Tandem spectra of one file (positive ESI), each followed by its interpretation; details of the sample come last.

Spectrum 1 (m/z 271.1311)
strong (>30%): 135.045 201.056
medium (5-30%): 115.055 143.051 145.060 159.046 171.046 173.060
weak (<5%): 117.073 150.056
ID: Ion formula probably C15H20NaO3+. It comes off at 5.9 min.
Assigned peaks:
  115.055: C9H7+
  135.045: C8H7O2+
  143.051: C10H7O+
  173.060: C11H9O2+ loss of C4H11NaO

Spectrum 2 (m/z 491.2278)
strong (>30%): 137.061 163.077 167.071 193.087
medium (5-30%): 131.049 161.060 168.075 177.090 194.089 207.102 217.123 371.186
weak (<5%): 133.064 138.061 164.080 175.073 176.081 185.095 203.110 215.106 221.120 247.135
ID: [M+H]+ of C26H34O9; best candidate, uncertain: COc1cc(CCC(CC(CCc2cc(OC)c(O)c(OC)c2)OC(C)=O)OC(C)=O)ccc1O. It comes off at 5.9 min.
Assigned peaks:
  131.049: C9H7O+
  137.061: C8H9O2+
  161.060: C10H9O2+
  163.077: C10H11O2+
  167.071: C9H11O3+
  193.087: C11H13O3+
  207.102: C12H15O3+
  217.123: C14H17O2+
  371.186: C22H27O5+
Structure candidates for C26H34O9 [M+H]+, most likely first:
  COc1cc(CCC(CC(CCc2cc(OC)c(O)c(OC)c2)OC(C)=O)OC(C)=O)ccc1O: 67%
  other: 33%

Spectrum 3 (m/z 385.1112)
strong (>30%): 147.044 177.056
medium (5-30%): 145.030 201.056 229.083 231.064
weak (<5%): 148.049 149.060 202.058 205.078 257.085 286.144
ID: Unknown. It comes off at 6.1 min.

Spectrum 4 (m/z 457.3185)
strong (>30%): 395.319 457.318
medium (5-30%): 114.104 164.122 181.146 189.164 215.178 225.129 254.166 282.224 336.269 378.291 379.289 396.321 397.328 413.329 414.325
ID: Ion formula probably C26H41N4O3+. Another ion of the same compound would help confirm this. It comes off at 6.2 min.
Assigned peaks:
  114.104: C5H12N3+
  181.146: C9H17N4+
  225.129: C16H17O+
  254.166: C16H20N3+
  282.224: C20H28N+
  336.269: C24H34N+
  378.291: C25H36N3+ loss of CH5NO3
  395.319: C25H39N4+ loss of CH2O3
  413.329: C25H41N4O+ loss of CO2
  457.318: C26H41N4O3+ precursor

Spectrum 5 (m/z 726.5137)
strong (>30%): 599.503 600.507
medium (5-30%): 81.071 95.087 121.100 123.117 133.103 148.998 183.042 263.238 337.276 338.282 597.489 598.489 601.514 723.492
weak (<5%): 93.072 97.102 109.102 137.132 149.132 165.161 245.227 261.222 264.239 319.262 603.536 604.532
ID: Ion formula probably C41H74O8P+. The selected precursor is its M+1 isotope peak. It comes off at 10.4 min.

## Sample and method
Source given for the study: food metagenome
Instrument: maXis
Method: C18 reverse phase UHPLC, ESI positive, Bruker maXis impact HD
Setting: solid material, frozen
Material: Mushrooms_cooked_from_fresh_NS_as_to_fat_added_in_cooking
Extract: ethanol-water (19:1)
Food category: food_source_plant
Study: GFOP - Food - Beverage - Data set 1
